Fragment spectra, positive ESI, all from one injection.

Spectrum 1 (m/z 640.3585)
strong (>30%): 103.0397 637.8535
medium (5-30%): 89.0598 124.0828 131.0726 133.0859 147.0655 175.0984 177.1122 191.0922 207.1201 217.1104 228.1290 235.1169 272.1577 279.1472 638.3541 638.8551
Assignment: By mass alone: 133.0859 C6H13O3+, 103.0397 C4H7O3+, 89.0598 C4H9O2+. Often a marker: 133.0859 (polyethylene glycol unit), 89.0598 (polyethylene glycol unit); isomers are possible. No confident formula. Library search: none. Elutes at 230 s.

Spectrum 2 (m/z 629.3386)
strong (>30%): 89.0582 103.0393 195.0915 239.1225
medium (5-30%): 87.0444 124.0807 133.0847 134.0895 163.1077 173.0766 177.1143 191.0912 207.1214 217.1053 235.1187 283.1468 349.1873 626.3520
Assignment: By mass alone: 103.0393 C4H7O3+, 87.0444 C4H7O2+. No confident formula. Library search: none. Elutes at 229 s.

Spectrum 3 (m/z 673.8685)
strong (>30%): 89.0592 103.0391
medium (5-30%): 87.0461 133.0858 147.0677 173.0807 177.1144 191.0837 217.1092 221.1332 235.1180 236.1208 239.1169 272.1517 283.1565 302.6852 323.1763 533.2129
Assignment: By mass alone: 133.0858 C6H13O3+, 103.0391 C4H7O3+, 89.0592 C4H9O2+. Often a marker: 133.0858 (polyethylene glycol unit), 89.0592 (polyethylene glycol unit); isomers are possible. No confident formula. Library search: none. Elutes at 232 s.

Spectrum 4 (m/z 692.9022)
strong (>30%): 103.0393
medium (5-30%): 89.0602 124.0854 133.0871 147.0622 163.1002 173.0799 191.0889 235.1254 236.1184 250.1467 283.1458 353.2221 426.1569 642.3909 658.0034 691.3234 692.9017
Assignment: By mass alone: 103.0393 C4H7O3+, 89.0602 C4H9O2+. Often a marker: 89.0602 (polyethylene glycol unit); isomers are possible. No confident formula. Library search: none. Elutes at 234 s.

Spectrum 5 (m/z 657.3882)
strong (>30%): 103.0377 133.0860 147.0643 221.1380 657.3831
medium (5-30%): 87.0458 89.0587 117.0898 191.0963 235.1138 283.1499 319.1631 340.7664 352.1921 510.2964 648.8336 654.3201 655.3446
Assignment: By mass alone: 133.0860 C6H13O3+, 89.0587 C4H9O2+. Often a marker: 133.0860 (polyethylene glycol unit); isomers are possible. No confident formula. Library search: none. Elutes at 231 s.

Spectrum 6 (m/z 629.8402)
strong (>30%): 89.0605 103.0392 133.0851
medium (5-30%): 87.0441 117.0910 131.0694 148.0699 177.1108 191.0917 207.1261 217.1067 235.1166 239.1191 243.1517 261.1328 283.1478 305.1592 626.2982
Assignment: By mass alone: 117.0910 C6H13O2+, 103.0392 C4H7O3+, 89.0605 C4H9O2+, 87.0441 C4H7O2+. Often a marker: 89.0605 (polyethylene glycol unit); isomers are possible. No confident formula. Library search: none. Elutes at 229 s.

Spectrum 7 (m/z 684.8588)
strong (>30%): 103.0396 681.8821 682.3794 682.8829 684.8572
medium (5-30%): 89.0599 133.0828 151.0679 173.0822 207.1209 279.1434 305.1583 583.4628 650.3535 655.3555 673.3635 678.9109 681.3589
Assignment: By mass alone: 103.0396 C4H7O3+, 89.0599 C4H9O2+. No confident formula. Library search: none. Elutes at 232 s.

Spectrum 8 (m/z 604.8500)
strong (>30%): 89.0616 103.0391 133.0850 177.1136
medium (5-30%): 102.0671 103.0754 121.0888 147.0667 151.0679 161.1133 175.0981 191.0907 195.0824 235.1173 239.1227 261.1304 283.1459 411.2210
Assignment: By mass alone: 103.0754 C5H11O2+, 103.0391 C4H7O3+. No confident formula. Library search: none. Elutes at 228 s.

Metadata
Organism or sample type: Homo sapiens
Acquired on: maXis impact HD
Extract: 90% ethanol-water
Method: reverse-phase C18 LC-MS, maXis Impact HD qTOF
Material: stool (fecal swab)
Study: American Gut Phase 1 - Metabolomics
Keywords: human, stool, fecal, metabolome
Accession: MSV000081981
